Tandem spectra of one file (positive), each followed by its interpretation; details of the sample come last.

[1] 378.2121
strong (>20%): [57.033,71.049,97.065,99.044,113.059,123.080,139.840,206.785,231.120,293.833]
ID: Likely formula C17H28O8 ([M+NH4]+, ion C17H32NO8+). This scan alone may not settle the call. Confidence 0.86. Eluted at 7.1 min. Energy setting: 30.
Annotated peaks: 57.033 C3H5O+; 71.049 C4H7O+; 97.065 C6H9O+; 99.044 C5H7O2+; 113.059 C6H9O2+; 123.080 C8H11O+
Structure candidates for C17H28O8 [M+NH4]+, most likely first: C(OCC(COCC1CO1)(COCC1CO1)COCC1CO1)C1CO1: 0.34; CCC(=O)OCC(COC(=O)CC)(COC(=O)CC)COC(=O)CC: 0.05; none of these: 0.61

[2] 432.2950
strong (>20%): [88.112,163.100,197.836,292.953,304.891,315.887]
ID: Best ion formula, uncertain: C22H42NO7+. This scan alone may not settle the call. Some main peaks are unassigned, so the spectrum may be mixed. The spectrum may be mixed. Eluted at 7.1 min. Energy setting: 30.

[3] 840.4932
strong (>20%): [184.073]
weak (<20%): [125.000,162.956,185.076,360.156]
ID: Likely formula C46H76NO8P ([M+K]+, ion C46H76KNO8P+). Likely class: Glycerophospholipids. Another ion of the same compound would help confirm this. Confidence 0.81. Eluted at 7.1 min. Energy setting: 30.
Annotated peaks: 162.956 C2H5KO4P+

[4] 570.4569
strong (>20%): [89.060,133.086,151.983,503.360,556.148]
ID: Likely formula C29H60O9 ([M+NH4]+, ion C29H64NO9+). Likely class: Organooxygen compounds. This scan alone may not settle the call. Confidence 0.86. Eluted at 7.1 min. Energy setting: 30.
Annotated peaks: 89.060 C4H9O2+; 133.086 C6H13O3+
Structure candidates for C29H60O9 [M+NH4]+, most likely first: CCCCCCCCCCCCCOCCOCCOCCOCCOCCOCCOCCOCCO: 0.29; CC(C)CCCCCCCCCCOCCOCCOCCOCCOCCOCCOCCOCCO: 0.04; CCCCCCCCCCCCOCC(C)OCCOCCOCCOCCOCCOCCOCCO: 0.03; none of these: 0.64

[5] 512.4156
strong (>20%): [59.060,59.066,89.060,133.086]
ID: [M+NH4]+ of C26H54O8; a weak lead is Dodecylheptaglycol, CCCCCCCCCCCCOCCOCCOCCOCCOCCOCCOCCO or something close to it. Likely class: Organooxygen compounds. Confidence 0.51. Eluted at 7.1 min. Energy setting: 30.
Annotated peaks: 89.060 C4H9O2+; 133.086 C6H13O3+
Structure candidates for C26H54O8 [M+NH4]+, most likely first: Dodecylheptaglycol, CCCCCCCCCCCCOCCOCCOCCOCCOCCOCCOCCO: 0.31; none of these: 0.69

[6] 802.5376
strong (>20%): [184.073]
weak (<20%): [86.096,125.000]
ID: Likely formula C46H76NO8P ([M+H]+, ion C46H77NO8P+). Likely class: Glycerophospholipids. Confidence 0.85. Eluted at 7.1 min. Energy setting: 30.
Annotated peaks: 184.073 C5H15NO4P+

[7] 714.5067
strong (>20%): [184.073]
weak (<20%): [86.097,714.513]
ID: Best ion formula, uncertain: C39H73NO8P+. Eluted at 7.1 min. Energy setting: 30.
Annotated peaks: 184.073 C5H15NO4P+; 714.513 precursor

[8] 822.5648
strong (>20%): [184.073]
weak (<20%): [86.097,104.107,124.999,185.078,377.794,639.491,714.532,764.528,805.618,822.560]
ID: Likely formula C46H80NO9P ([M+H]+, ion C46H81NO9P+). Likely class: Glycerophospholipids. Confidence 0.89. Eluted at 7.1 min. Energy setting: 30.
Annotated peaks: 184.073 C5H15NO4P+; 822.560 precursor

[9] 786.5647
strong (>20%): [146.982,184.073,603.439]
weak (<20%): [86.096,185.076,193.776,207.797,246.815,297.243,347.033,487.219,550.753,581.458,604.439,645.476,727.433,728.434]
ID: Best ion formula, uncertain: C43H81NO9P+. The spectrum may be mixed. Eluted at 7.1 min. Energy setting: 30.
Annotated peaks: 86.096 C5H12N+; 184.073 C5H15NO4P+; 603.439 C33H64O7P+

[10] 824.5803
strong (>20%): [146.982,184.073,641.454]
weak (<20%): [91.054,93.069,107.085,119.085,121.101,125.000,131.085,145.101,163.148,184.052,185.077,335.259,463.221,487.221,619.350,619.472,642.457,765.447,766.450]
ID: Probably PC 38:5;O, C46H82NO9P, as [M+H]+. This scan alone may not settle the call. Confidence 0.77. The spectrum may be mixed. Eluted at 7.1 min. Energy setting: 30.
Annotated peaks: 184.073 C5H15NO4P+; 641.454 C36H66O7P+

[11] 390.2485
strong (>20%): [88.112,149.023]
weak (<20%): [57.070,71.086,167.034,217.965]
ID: Small ions: 88.112 C5H14N+, 71.086 C5H11+, 57.070 C4H9+. Formula: undetermined. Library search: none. Eluted at 7.1 min. Energy setting: 30.

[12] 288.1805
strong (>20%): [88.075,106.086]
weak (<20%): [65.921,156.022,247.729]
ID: Best ion formula, uncertain: C14H26NO5+. Confidence 0.87. The spectrum may be mixed. Eluted at 7.1 min. Energy setting: 30.
Annotated peaks: 88.075 C4H10NO+; 106.086 C4H12NO2+

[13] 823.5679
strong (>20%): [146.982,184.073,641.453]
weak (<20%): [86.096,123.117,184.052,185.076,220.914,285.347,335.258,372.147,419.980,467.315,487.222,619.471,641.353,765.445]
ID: Tentatively the lipid PC 38:6;O (C46H80NO9P, [M+H]+). The selected precursor is its M+1 isotope peak. Confidence 0.66. Eluted at 7.1 min. Energy setting: 30.

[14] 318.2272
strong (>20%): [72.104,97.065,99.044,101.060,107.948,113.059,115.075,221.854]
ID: Best ion formula, uncertain: C16H32NO5+. Confidence 0.57. The spectrum may be mixed. Eluted at 7.1 min. Energy setting: 30.
Annotated peaks: 97.065 C6H9O+; 99.044 C5H7O2+; 101.060 C5H9O2+; 113.059 C6H9O2+; 115.075 C6H11O2+

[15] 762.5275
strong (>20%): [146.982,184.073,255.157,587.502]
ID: Probably PS 34:1, C40H76NO10P, as [M+H]+. Confidence 0.86. Eluted at 7.1 min. Energy setting: 30.
Annotated peaks: 184.073 C5H15NO4P+; 587.502 C38H67O4+

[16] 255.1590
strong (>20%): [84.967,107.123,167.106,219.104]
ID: Best ion formula, uncertain: C14H23O4+. This scan alone may not settle the call. Some main peaks are unassigned, so the spectrum may be mixed. The spectrum may be mixed. Eluted at 7.1 min. Energy setting: 30.

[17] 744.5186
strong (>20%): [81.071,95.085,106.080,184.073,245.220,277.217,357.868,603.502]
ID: Best ion formula, uncertain: C40H75NO9P+. This scan alone may not settle the call. Eluted at 7.1 min. Energy setting: 30.

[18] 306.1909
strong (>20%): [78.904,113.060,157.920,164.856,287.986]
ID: Best ion formula, uncertain: C14H28NO6+. This scan alone may not settle the call. Some main peaks are unassigned, so the spectrum may be mixed. Eluted at 7.1 min. Energy setting: 30.

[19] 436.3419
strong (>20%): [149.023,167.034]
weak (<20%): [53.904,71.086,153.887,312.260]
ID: Likely formula C26H42O4 ([M+NH4]+, ion C26H46NO4+). Likely class: Benzene and substituted derivatives. This scan alone may not settle the call. Confidence 0.90. Eluted at 7.1 min. Energy setting: 30.
Annotated peaks: 71.086 C5H11+; 149.023 C8H5O3+; 167.034 C8H7O4+

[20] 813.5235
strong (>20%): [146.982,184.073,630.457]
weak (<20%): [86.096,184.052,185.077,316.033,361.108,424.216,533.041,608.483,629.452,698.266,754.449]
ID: Composition C45H76NNaO8P+; not identified further. Likely class: Glycerophospholipids. The selected precursor is its M+1 isotope peak. Confidence 0.96. Eluted at 7.1 min. Energy setting: 30.

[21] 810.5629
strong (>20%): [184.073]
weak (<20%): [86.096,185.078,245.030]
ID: Best ion formula, uncertain: C45H81NO9P+. Eluted at 7.2 min. Energy setting: 30.
Annotated peaks: 86.096 C5H12N+; 184.073 C5H15NO4P+

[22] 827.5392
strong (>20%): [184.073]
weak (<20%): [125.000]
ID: Tentatively the lipid PC 40:10 (C48H76NO8P, [M+H]+). The selected precursor is its M+1 isotope peak. Confidence 0.65. Eluted at 7.2 min. Energy setting: 30.

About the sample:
Species: Caenorhabditis elegans
Instrument: Thermo Orbitrap ID-X Tribrid
This injection: genotype: osm-8(dr170) ptr-23(dr180) double mutant; method: positive mode lipidomics, C18; material: whole worms (day 1 adults); medium: NGM plates with OP50, 51 mM NaCl; time: day 1 adult; chromatography: Reversed phase; Thermo Accucore Vanquish C18+ UHPLC (100 x 2.1mm, 1.5um)
Study: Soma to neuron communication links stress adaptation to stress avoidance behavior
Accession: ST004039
